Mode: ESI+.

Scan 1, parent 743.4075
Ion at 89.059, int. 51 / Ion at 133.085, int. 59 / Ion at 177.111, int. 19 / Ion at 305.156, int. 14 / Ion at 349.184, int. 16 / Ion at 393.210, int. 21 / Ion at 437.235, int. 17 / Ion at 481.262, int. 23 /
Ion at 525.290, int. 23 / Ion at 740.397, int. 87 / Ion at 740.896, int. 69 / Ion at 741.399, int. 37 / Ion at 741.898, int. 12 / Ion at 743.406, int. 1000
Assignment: Small ions: 89.059 C4H9O2+. Formula: undetermined. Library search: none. Observed at 240 s.

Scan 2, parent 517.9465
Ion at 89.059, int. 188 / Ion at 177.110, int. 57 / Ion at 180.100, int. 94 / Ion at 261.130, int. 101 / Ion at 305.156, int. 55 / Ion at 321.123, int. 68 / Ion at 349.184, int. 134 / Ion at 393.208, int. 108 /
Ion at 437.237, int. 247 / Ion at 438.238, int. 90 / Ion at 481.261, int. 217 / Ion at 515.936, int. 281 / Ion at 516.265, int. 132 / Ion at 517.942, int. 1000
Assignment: Small ions: 89.059 C4H9O2+. Formula: undetermined. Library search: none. Observed at 243 s.

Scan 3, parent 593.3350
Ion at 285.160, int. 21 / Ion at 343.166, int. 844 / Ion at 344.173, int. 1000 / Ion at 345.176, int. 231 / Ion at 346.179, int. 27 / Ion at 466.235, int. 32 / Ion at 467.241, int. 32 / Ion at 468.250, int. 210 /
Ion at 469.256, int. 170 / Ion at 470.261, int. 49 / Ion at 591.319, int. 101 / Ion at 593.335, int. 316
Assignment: C33H45N4O6+; most likely C33H44N4O6 as [M+H]+. No structure assigned. A better scan would help confirm this. Estimated probability 0.82. Observed at 245 s.
Ranked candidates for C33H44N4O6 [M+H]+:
CCC1=C(C)C(=O)NC1CC1=NC(=Cc2[nH]c(CC3NC(=O)C(CC)C3C)c(C)c2CCC(=O)O)C(CCC(=O)O)=C1C (in silico), p=0.10
CCC=C(C)C(Cc1[nH]c(C=C2N=C(CC3NC(=O)C(C)=C3CC)C(C)=C2CCC(=O)O)c(CCC(=O)O)c1C)NC=O, p=0.03
other, p=0.87
Assigned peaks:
593.335 C33H45N4O6+ (precursor)
469.256 C28H37O6+
344.173 C22H22N3O+

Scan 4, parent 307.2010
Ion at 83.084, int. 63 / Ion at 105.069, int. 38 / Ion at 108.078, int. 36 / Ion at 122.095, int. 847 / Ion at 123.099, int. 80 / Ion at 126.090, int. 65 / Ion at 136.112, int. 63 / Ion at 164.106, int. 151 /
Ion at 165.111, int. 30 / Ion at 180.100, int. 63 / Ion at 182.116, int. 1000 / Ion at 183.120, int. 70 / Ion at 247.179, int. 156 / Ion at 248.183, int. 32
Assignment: Best ion formula, uncertain: C17H27N2O3+. Estimated probability 0.51. Observed at 260 s.
Assigned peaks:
247.179 C15H23N2O+ (C2H4O2 lost)
182.116 C10H16NO2+
180.100 C10H14NO2+
164.106 C10H14NO+
136.112 C9H14N+
126.090 C7H12NO+
122.095 C8H12N+
83.084 C6H11+

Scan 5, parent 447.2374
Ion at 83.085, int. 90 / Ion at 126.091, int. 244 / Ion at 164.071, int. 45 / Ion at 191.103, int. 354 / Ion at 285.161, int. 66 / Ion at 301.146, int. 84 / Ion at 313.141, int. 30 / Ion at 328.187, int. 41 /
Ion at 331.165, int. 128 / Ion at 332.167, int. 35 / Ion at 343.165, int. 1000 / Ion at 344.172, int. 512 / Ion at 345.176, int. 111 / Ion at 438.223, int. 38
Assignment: Tentatively pravastatin, CCC(C)C(=O)OC1CC(O)C=C2C=CC(C)C(CCC(O)CC(O)CC(=O)O)C21 or a related isomer (C23H36O7, [M+Na]+). A better scan would help confirm this. Estimated probability 0.55. Observed at 261 s.
Ranked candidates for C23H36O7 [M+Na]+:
pravastatin, CCC(C)C(=O)OC1CC(O)C=C2C=CC(C)C(CCC(O)CC(O)CC(=O)O)C21, p=0.22
CCC(C)C(=O)OC1CC=CC2=CC(O)C(C)C(CCC(O)CC(O)CC(=O)O)C21, p=0.09
CCC(C)C(=O)OC1(O)CC(O)C=C2C=CC(C)C(CCCCC(O)CC(=O)O)C21, p=0.06
CC(C)CC(=O)OC1CC(O)C=C2C=CC(C)C(CCC(O)CC(O)CC(=O)O)C21, p=0.04
other, p=0.59
Assigned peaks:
191.103 C10H16NaO2+
83.085 C6H11+

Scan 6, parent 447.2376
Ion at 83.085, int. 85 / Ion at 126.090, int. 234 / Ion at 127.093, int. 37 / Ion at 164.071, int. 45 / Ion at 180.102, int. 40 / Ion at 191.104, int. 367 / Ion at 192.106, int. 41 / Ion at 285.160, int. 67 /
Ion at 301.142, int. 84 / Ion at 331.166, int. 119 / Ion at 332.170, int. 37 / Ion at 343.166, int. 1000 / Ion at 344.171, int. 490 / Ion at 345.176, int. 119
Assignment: Tentatively pravastatin, CCC(C)C(=O)OC1CC(O)C=C2C=CC(C)C(CCC(O)CC(O)CC(=O)O)C21 or a related isomer (C23H36O7, [M+Na]+). A better scan would help confirm this. Estimated probability 0.55. Observed at 261 s.
Ranked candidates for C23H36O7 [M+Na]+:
pravastatin, CCC(C)C(=O)OC1CC(O)C=C2C=CC(C)C(CCC(O)CC(O)CC(=O)O)C21, p=0.22
CCC(C)C(=O)OC1CC=CC2=CC(O)C(C)C(CCC(O)CC(O)CC(=O)O)C21, p=0.09
CCC(C)C(=O)OC1(O)CC(O)C=C2C=CC(C)C(CCCCC(O)CC(=O)O)C21, p=0.06
CC(C)CC(=O)OC1CC(O)C=C2C=CC(C)C(CCC(O)CC(O)CC(=O)O)C21, p=0.04
other, p=0.59
Assigned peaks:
83.085 C6H11+

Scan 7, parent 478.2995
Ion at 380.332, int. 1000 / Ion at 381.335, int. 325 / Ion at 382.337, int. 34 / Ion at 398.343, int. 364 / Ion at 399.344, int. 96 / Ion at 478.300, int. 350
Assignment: Best ion formula, uncertain: C27H44NO4S+. Likely class: Steroids and steroid derivatives. Estimated probability 0.63. Observed at 265 s.
Assigned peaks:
478.300 C27H44NO4S+ (precursor)
380.332 C27H42N+ (H2O4S lost)

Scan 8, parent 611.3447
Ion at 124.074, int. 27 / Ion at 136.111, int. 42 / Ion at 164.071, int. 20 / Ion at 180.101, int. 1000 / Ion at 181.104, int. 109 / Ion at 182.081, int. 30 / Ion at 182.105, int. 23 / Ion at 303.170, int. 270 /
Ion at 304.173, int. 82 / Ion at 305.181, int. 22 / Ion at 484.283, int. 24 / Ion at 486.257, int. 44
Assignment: C33H47N4O7+; most likely C33H46N4O7 as [M+H]+. No structure assigned. Likely class: Tetrapyrroles and derivatives. Estimated probability 0.84. Observed at 267 s.
Assigned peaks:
180.101 C10H14NO2+
136.111 C9H14N+

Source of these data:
Organism or sample type: Homo sapiens
Instrument: maXis
Preparation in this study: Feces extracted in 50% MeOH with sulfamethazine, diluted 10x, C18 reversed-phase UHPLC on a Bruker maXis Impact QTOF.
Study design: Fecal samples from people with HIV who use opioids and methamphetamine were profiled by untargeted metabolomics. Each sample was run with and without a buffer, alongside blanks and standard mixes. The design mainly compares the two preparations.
This injection: treatment: no buffer; method: C18 RP-UHPLC, Bruker maXis Impact; material: feces; clinical group: HIV infection with opioid and methamphetamine addiction; extract: 50% methanol
Dataset: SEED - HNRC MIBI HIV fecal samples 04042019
Tags: CMI, SEED, HIV, fecal, Human
